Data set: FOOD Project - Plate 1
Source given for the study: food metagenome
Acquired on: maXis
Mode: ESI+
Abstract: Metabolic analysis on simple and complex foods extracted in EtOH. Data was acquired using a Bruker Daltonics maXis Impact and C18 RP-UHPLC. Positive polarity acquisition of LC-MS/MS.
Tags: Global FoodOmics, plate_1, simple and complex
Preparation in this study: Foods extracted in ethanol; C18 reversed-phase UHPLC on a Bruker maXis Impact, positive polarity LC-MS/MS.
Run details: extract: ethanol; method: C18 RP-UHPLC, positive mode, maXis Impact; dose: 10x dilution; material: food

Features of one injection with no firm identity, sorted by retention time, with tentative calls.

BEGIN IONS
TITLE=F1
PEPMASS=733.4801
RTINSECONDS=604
148.9979 100 C2H7NaO4P+
167.0076 7 C2H9NaO5P+
170.9782 9
465.2407 11
466.2447 5
487.2231 5
488.2142 5
585.4878 25
586.4888 21
587.4999 8
595.4716 17
607.3993 7
607.4664 45
608.4810 18
609.4785 8
611.5204 7
729.4491 9
730.4478 79
731.4484 20
733.4813 77 precursor
END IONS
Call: Ion C40H71NaO8P+, likely [M+Na]+ of C40H71O8P; structure open. Class: Glycerophospholipids.
Candidates for C40H71O8P [M+Na]+, with the chance of each: CCC=CCC=CCC=CCCCCCCCC(=O)OC(COC(=O)CCCCCCCC=CCCCCCCC)COP(=O)(O)OCC (30%) | CCC=CCC=CCC=CCCCCCCCCCC(=O)OC(COC(=O)CCCCCCCC=CCCCCC)COP(=O)(O)OCC (11%) | CCC=CCC=CCC=CCC=CCCC(=O)OC(COC(=O)CCCCCCCCCCCCCCCCCC)COP(=O)(O)OCC (10%) | CCC=CCC=CCC=CCC=CCCCCCCCCC(=O)OC(COC(=O)CCCCCCCCCCCC)COP(=O)(O)OCC (4%) | not listed (45%)

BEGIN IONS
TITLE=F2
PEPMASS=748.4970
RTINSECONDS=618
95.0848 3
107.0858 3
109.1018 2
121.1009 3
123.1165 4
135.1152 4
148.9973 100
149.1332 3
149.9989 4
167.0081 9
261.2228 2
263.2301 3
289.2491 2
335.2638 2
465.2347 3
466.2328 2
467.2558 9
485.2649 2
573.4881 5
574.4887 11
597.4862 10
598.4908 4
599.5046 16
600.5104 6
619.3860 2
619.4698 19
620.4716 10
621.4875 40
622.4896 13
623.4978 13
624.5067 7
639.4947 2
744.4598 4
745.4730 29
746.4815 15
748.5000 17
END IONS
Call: [M+Na]+ of C41H73O8P; probably CCCCCC=CCC=CCCCCCCCC(=O)OCC(COP(=O)(O)OCC)OC(=O)CCCCCCCC=CCC=CCCCCC or a near isomer. The selected precursor is its M+1 isotope peak.

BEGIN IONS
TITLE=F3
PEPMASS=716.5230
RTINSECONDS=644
79.0553 2
81.0704 2
83.0858 2
85.1019 2
93.0709 2
95.0861 4
107.0871 2
109.1006 5 C8H13+
119.0862 2
121.1004 5
133.1015 2
135.1185 6
147.1171 2
148.9543 2
148.9974 64
159.1199 2
167.0071 8
183.0412 8 C5H12O5P+
201.0497 2
239.2384 8 C16H31O+
261.2222 6 C18H29O+
313.2741 6 C19H37O3+
317.2443 2
335.2570 3
421.2796 2
443.2525 5
461.2576 2
465.2412 8
573.4124 5
573.4879 100 C37H65O4+
574.4883 33
575.4998 6
595.4683 54 C32H68O7P+
596.4799 2
613.4839 3
END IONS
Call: Best ion formula, uncertain: C39H75NO8P+.
Candidates for C39H71O8P [M+NH4]+, with the chance of each: CCC=CCC=CCC=CCCCCCCCC(=O)OC(COC(=O)CCCCCCCCCCCCCCC)COP(=O)(O)OCC (30%) | not listed (70%)

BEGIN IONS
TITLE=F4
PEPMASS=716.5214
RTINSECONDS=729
81.0696 3
83.0867 1
85.1007 1
91.0535 1
95.0838 2
109.1010 5 C8H13+
117.0694 2
121.1006 3
123.1181 2
133.1017 2
135.1163 4 C10H15+
148.9972 43
151.1484 2
159.1184 1
167.0089 6
183.0419 6 C5H12O5P+
239.2369 6 C16H31O+
261.2234 3
301.2101 1
313.2724 3
314.2764 1
335.2564 4 C21H35O3+
443.2531 3
459.1826 2
465.2342 9
573.4882 100 C37H65O4+
574.3706 2
574.4898 32
575.4922 7
577.5151 2
595.4698 45 C32H68O7P+
596.4741 3
599.5008 1
613.4747 2
619.4713 2
621.4810 1
END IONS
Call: Best ion formula, uncertain: C39H75NO8P+.
Candidates for C39H71O8P [M+NH4]+, with the chance of each: CCC=CCC=CCC=CCCCCCCCC(=O)OC(COC(=O)CCCCCCCCCCCCCCC)COP(=O)(O)OCC (30%) | not listed (70%)
